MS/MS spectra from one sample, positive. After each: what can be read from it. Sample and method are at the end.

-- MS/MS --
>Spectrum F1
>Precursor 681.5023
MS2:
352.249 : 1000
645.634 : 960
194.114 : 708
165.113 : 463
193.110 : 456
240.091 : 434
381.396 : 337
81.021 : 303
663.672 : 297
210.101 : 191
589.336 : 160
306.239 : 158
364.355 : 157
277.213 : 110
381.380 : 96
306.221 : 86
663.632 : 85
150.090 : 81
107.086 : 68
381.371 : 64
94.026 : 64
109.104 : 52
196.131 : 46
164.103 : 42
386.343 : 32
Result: C36H70N2NaO8+; most likely C18H35NO4 as [2M+Na]+. No structure assigned. This ion alone may not settle the call. (p = 0.72). Observed at 8.0 min.
Peaks:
- 81.021: C4H3NO+•
- 94.026: C3H5NNaO+
- 107.086: C8H11+
- 150.090: C7H13NNaO+
- 165.113: C7H17O4+
- 193.110: C11H15NO2+•
- 196.131: C9H19NNaO2+
- 306.239: C17H33NNaO2+
- 364.355: C22H47NNaO+
- 381.371: C25H49O2+

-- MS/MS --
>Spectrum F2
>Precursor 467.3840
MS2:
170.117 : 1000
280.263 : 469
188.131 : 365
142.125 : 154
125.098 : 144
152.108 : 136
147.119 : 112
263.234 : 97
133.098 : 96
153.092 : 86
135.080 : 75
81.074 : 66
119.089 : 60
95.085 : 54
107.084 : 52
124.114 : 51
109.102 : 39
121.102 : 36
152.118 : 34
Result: Tentative composition C27H51N2O4+. (p = 0.71). Observed at 7.7 min.
Peaks:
- 95.085: C7H11+
- 133.098: C5H13N2O2+
- 135.080: C9H11O+
- 152.108: C9H14NO+
- 153.092: C9H13O2+
- 170.117: C9H16NO2+
- 188.131: C12H16N2+•
- 263.234: C13H31N2O3+
- 280.263: C18H34NO+ loss of C9H17NO3

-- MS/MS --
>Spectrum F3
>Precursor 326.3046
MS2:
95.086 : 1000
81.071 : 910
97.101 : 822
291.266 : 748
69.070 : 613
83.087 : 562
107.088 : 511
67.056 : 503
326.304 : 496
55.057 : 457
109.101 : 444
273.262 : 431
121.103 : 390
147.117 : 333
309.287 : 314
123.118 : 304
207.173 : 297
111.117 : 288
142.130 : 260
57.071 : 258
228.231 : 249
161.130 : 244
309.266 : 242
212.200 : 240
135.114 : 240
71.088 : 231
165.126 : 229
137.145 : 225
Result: Ion formula C20H40NO2+; adduct and structure open. Observed at 8.0 min.

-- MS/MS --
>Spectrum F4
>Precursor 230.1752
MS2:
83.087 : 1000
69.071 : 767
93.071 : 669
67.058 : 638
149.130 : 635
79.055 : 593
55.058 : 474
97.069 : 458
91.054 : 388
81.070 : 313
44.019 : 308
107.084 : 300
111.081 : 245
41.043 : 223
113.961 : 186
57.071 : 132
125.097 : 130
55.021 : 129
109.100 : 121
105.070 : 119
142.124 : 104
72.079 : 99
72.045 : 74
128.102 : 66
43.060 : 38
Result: Ion formula C12H24NO3+; adduct and structure open. A better scan would help confirm this. Much of the strong signal is not assigned to this ion. Observed at 7.8 min.

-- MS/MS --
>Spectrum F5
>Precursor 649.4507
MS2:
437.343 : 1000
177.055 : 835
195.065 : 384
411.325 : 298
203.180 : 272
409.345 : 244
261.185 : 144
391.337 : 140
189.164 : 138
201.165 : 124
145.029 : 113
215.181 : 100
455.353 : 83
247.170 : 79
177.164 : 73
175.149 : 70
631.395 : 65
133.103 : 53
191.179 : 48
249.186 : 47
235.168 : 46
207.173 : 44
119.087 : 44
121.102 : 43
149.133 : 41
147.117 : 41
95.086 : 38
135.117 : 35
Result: C32H66NaO11+; most likely C32H66O11 as [M+Na]+. No structure assigned. This ion alone may not settle the call. (p = 0.87). Observed at 7.9 min.
Peaks:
- 119.087: C9H11+
- 121.102: C9H13+
- 133.103: C10H13+
- 145.029: C9H5O2+
- 147.117: C11H15+
- 149.133: C11H17+
- 175.149: C13H19+
- 177.055: C10H9O3+
- 177.164: C13H21+
- 189.164: C14H21+
- 201.165: C15H21+
- 203.180: C15H23+
- 207.173: C12H24NaO+
- 215.181: C16H23+
- 247.170: C16H23O2+
- 249.186: C16H25O2+

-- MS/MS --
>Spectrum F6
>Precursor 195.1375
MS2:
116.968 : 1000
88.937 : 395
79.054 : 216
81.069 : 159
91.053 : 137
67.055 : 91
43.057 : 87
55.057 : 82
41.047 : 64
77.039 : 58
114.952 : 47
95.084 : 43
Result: Tentative composition C12H19O2+. The call may need more than this one scan. Much of the strong signal is not assigned to this ion. Observed at 7.8 min.

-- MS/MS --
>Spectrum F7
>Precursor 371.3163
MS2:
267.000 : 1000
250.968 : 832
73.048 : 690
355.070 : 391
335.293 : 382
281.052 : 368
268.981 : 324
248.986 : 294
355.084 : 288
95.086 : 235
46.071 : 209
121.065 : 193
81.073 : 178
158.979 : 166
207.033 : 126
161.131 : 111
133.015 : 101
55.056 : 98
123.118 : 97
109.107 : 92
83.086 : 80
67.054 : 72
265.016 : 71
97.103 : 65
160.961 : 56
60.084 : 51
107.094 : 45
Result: Fragments with one fitting formula: 123.118 C9H15+, 95.086 C7H11+, 83.086 C6H11+, 67.054 C5H7+. Observed at 7.8 min.

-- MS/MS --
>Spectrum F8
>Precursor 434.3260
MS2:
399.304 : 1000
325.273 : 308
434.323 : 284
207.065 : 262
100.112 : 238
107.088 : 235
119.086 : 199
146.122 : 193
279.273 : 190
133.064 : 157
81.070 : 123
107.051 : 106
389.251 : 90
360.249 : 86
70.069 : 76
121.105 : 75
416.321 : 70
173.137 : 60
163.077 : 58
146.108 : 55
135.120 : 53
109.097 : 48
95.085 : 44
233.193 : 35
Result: Tentative composition C26H44NO4+. Much of the strong signal is not assigned to this ion. Observed at 7.8 min.

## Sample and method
Source given for the study: unidentified soil organisms
Acquired on: TripleTOF 5600
Material: soil
Method: positive mode, TripleTOF 5600
Data set: Nitrogen deposition soil samples
